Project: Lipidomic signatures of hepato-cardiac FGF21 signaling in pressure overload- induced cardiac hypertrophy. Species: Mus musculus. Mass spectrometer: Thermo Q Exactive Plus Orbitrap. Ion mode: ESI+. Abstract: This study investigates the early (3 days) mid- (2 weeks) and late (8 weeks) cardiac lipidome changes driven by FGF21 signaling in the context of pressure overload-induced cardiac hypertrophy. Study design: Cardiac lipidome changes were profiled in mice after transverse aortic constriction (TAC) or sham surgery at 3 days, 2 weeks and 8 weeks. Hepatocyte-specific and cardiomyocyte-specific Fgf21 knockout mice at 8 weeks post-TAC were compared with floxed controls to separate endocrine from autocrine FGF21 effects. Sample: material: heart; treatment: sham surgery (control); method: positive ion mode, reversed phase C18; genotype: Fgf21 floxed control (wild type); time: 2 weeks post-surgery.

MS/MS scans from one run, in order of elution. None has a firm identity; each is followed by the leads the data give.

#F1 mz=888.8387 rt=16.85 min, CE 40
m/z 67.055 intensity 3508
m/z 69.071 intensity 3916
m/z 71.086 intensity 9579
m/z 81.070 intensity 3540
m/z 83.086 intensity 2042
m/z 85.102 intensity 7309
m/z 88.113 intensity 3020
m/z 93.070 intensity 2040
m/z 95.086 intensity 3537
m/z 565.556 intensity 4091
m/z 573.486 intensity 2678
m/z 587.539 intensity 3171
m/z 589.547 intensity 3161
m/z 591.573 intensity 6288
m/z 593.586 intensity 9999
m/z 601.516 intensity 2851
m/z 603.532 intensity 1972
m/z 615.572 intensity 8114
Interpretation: Tentative composition C57H110NO5+. Class: Glycerolipids. This scan alone may not settle the call. Estimated probability 0.90.

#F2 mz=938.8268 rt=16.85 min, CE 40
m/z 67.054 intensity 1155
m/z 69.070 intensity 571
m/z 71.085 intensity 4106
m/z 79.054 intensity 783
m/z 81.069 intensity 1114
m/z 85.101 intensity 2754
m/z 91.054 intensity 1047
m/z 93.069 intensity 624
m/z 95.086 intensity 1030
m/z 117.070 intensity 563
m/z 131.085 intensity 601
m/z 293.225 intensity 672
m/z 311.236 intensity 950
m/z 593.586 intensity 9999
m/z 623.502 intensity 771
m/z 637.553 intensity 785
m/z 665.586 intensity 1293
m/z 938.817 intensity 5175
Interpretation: Tentative composition C59H110NaO6+. The spectrum may be mixed.

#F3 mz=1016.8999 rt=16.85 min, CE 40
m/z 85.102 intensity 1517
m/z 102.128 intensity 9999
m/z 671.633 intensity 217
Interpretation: Tentative composition C67H118NO5+. This ion alone may not settle the call. Estimated probability 0.74. The spectrum may be mixed.

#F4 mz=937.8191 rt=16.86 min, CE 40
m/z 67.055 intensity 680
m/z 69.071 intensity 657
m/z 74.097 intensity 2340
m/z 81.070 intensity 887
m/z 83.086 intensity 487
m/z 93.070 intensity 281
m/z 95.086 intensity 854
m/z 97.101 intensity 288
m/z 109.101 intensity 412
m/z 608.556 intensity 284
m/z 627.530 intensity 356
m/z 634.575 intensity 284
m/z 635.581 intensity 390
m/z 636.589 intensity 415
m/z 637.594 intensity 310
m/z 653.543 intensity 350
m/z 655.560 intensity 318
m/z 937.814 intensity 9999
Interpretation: Fragments with one fitting formula: 95.086 C7H11+, 81.070 C6H9+, 74.097 C4H12N+, 69.071 C5H9+, 67.055 C5H7+. Formula: undetermined. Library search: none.

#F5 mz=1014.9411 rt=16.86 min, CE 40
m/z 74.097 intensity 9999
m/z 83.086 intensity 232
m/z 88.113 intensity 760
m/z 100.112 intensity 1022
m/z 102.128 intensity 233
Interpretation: Composition C65H124NO6+; not identified further. Class: Glycerolipids. This scan alone may not settle the call. Estimated probability 0.93.

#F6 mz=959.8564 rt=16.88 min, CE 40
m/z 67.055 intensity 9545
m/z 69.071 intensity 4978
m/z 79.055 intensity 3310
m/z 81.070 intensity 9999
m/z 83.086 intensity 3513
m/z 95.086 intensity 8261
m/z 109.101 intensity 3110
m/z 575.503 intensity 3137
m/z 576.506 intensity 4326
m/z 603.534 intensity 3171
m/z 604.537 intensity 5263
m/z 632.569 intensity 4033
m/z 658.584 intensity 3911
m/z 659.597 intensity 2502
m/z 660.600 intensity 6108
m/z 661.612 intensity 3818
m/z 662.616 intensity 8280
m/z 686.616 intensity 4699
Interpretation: Fragments with one fitting formula: 95.086 C7H11+, 83.086 C6H11+, 81.070 C6H9+, 69.071 C5H9+, 67.055 C5H7+. Formula: undetermined. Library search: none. The spectrum may be mixed.

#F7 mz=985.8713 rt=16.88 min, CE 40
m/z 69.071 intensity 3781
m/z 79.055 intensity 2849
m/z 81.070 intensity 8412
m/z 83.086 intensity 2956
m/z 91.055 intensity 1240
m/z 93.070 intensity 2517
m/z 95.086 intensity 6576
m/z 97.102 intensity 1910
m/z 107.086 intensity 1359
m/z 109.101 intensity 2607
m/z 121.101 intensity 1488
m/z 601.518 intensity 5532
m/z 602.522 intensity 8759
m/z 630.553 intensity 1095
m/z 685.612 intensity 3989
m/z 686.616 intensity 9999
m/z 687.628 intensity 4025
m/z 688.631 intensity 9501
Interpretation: Fragments with one fitting formula: 95.086 C7H11+, 83.086 C6H11+, 81.070 C6H9+, 79.055 C6H7+, 69.071 C5H9+. Formula: undetermined. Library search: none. The spectrum may be mixed.

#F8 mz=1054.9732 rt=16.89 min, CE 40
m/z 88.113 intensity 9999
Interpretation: Tentative composition C68H128NO6+. This scan alone may not settle the call. Estimated probability 0.82.
